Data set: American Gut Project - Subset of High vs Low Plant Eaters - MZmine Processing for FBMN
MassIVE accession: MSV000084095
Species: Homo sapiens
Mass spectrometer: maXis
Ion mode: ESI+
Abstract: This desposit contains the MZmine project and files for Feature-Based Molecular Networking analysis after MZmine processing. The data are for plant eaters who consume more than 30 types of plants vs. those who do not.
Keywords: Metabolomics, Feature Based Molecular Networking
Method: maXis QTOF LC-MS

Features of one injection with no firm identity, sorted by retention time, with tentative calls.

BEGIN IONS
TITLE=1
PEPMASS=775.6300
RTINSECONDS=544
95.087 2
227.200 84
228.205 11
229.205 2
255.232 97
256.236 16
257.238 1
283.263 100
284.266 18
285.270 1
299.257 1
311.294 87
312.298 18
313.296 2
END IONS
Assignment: Tentative composition C44H87O10+. This ion alone may not settle the call.
Peak formulas, by exact mass: 227.200 C14H27O2+; 255.232 C16H31O2+; 283.263 C18H35O2+; 311.294 C20H39O2+

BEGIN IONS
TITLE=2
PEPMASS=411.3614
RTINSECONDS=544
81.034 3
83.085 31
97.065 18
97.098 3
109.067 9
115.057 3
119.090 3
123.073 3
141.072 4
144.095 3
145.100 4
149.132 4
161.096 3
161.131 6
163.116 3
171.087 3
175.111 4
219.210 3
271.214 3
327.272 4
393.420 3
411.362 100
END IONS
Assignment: Tentative composition C29H47O+. Class: Steroids and steroid derivatives.
Peak formulas, by exact mass: 81.034 C5H5O+; 83.085 C6H11+; 97.065 C6H9O+; 145.100 C11H13+; 149.132 C11H17+; 161.096 C11H13O+; 161.131 C12H17+; 175.111 C12H15O+; 219.210 C16H27+; 411.362 C29H47O+ precursor
Candidates for C29H46O [M+H]+, with the chance of each: 21% Stigmasta-4,22-dien-3-one, CCC(C=CC(C)C1CCC2C3CCC4=CC(=O)CCC4(C)C3CCC12C)C(C)C; 5% C=C(CCC(C)C1CCC2C3CCC4=CC(=O)CCC4(C)C3CCC12C)C(C)(C)C; 4% C=C(C)C(C)(C)CCC(C)C1CCC2C3CCC4=CC(=O)CCC4(C)C3CCC12C; 4% Stigmasta-4,25-dien-3-one, C=C(C)C(CC)CCC(C)C1CCC2C3CCC4=CC(=O)CCC4(C)C3CCC12C; 3% CCC(=CCC(C)C)C(C)C1CCC2C3CCC4=CC(=O)CCC4(C)C3CCC12C; 63% not listed

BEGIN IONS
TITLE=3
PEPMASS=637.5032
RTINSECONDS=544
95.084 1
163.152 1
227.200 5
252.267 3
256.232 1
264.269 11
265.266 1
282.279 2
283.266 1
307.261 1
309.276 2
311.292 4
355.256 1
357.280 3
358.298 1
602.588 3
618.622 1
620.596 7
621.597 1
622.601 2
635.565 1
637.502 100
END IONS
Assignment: Small ions: 95.084 C7H11+.

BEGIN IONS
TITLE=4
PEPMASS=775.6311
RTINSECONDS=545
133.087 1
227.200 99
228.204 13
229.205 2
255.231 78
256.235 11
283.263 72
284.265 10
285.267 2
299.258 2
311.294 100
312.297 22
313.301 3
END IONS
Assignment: Tentative composition C44H87O10+. This ion alone may not settle the call.
Peak formulas, by exact mass: 227.200 C14H27O2+; 255.231 C16H31O2+; 283.263 C18H35O2+; 311.294 C20H39O2+

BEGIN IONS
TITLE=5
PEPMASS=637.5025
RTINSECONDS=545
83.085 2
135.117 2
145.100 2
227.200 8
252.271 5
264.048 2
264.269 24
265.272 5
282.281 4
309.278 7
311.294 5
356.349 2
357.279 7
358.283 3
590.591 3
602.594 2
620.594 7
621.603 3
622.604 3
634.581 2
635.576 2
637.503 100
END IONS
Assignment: Small ions: 135.117 C10H15+, 83.085 C6H11+.

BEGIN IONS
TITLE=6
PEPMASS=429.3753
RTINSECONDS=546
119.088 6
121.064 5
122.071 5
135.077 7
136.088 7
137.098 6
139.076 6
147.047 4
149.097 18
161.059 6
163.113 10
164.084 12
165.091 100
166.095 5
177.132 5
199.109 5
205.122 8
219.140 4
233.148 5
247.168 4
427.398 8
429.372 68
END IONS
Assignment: Composition C29H49O2+; not identified further. This scan alone may not settle the call.
Peak formulas, by exact mass: 121.064 C8H9O+; 161.059 C10H9O2+; 165.091 C10H13O2+; 205.122 C13H17O2+; 247.168 C16H23O2+; 429.372 C29H49O2+ precursor

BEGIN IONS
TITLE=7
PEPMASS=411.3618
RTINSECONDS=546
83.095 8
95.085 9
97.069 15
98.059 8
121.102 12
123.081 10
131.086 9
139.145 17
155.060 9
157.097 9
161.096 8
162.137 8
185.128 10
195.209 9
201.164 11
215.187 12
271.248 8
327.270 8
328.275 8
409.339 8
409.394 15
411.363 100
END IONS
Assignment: Tentative composition C29H47O+. This scan alone may not settle the call.

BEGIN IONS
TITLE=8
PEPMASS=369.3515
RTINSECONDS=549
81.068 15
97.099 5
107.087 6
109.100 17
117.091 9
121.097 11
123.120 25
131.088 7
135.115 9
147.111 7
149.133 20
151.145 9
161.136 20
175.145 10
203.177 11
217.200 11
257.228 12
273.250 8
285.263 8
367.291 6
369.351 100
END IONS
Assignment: Composition C27H45+; not identified further.

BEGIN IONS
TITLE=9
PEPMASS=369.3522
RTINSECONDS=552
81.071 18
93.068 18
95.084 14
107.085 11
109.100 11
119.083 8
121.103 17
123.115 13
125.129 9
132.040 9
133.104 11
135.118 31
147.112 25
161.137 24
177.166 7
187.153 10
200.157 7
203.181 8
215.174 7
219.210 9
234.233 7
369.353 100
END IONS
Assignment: Composition C27H45+; not identified further.

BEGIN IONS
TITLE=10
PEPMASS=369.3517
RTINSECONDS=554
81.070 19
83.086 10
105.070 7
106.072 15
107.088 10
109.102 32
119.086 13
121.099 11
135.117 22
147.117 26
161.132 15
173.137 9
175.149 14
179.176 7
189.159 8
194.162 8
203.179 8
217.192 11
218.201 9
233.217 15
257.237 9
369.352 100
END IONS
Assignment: Composition C27H45+; not identified further.

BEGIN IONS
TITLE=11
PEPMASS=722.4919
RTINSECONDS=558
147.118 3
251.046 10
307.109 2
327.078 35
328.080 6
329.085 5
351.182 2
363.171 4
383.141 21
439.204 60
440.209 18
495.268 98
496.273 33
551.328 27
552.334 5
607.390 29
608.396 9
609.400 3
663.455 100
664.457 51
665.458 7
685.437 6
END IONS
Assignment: Tentative composition C44H69NO5P+.
Peak formulas, by exact mass: 251.046 C12H12O4P+; 439.204 C26H32O4P+; 551.328 C34H48O4P+; 607.390 C38H56O4P+; 663.455 C42H64O4P+ (C2H5NO lost); 664.457 C42H65O4P+•

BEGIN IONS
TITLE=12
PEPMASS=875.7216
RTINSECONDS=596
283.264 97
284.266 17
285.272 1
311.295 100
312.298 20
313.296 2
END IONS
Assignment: [M+H]+ of C50H98O11; a weak lead is CCCCCCCCCCCCCCCCCC(=O)OCCOCCOCCOCCOCCOCCOCCOCCOC(=O)CCCCCCCCCCCCCCC or something close to it.
Peak formulas, by exact mass: 283.264 C18H35O2+; 311.295 C20H39O2+
Candidates for C50H98O11 [M+H]+, with the chance of each: 40% CCCCCCCCCCCCCCCCCC(=O)OCCOCCOCCOCCOCCOCCOCCOCCOC(=O)CCCCCCCCCCCCCCC; 60% not listed

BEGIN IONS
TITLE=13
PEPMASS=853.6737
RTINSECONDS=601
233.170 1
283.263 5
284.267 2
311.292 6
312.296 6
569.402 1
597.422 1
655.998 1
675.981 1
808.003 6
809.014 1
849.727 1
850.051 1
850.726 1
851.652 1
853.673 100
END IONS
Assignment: Composition C48H94NaO10+; not identified further. This ion alone may not settle the call.

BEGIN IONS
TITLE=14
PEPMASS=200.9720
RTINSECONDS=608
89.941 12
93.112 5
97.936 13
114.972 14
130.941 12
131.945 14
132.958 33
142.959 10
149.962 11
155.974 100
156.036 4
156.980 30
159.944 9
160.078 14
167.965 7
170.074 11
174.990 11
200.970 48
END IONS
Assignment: Likely inorganic or metal-containing ion.

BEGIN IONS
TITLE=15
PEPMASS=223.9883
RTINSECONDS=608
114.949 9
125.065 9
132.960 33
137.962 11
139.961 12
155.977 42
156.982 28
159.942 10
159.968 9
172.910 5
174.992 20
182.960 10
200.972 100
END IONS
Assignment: Likely inorganic or metal-containing ion.
